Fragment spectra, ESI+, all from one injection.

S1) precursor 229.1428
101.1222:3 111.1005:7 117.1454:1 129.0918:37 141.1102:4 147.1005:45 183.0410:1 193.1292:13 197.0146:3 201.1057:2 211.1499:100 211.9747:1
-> Best ion formula, uncertain: C12H21O4+. A better scan would help confirm this. Much of the strong signal is not assigned to this ion. RT 1.3 min.

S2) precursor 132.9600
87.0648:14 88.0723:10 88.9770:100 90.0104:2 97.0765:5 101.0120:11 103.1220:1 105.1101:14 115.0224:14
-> Likely inorganic or metal-containing ion. A better scan would help confirm this. RT 1.3 min.

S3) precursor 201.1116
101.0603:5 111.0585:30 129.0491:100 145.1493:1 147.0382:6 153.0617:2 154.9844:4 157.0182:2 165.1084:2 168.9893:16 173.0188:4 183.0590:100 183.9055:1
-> Best ion formula, uncertain: C10H17O4+. A better scan would help confirm this. Much of the strong signal is not assigned to this ion. RT 1.3 min.

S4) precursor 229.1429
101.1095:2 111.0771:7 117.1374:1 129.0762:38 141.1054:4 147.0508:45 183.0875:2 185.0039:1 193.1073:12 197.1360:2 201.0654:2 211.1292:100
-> Best ion formula, uncertain: C12H21O4+. A better scan would help confirm this. RT 1.3 min.

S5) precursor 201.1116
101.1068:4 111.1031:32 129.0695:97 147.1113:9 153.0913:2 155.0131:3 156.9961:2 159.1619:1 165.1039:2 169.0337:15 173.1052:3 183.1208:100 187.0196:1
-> Best ion formula, uncertain: C10H17O4+. A better scan would help confirm this. Much of the strong signal is not assigned to this ion. RT 1.3 min.

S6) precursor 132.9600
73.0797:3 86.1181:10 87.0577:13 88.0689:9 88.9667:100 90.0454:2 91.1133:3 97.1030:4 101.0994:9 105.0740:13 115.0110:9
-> Likely inorganic or metal-containing ion. A better scan would help confirm this. RT 1.3 min.

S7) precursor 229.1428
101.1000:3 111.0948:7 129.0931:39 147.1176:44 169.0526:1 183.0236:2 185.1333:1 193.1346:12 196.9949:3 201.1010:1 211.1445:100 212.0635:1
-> Best ion formula, uncertain: C12H21O4+. A better scan would help confirm this. Much of the strong signal is not assigned to this ion. RT 1.3 min.

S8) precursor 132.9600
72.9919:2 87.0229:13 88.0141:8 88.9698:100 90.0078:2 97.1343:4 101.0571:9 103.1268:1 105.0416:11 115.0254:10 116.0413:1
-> Likely inorganic or metal-containing ion. A better scan would help confirm this. RT 1.3 min.

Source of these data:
Instrument: LTQ Orbitrap Velos (Thermo Scientific)
Run type: pooled QC
Study: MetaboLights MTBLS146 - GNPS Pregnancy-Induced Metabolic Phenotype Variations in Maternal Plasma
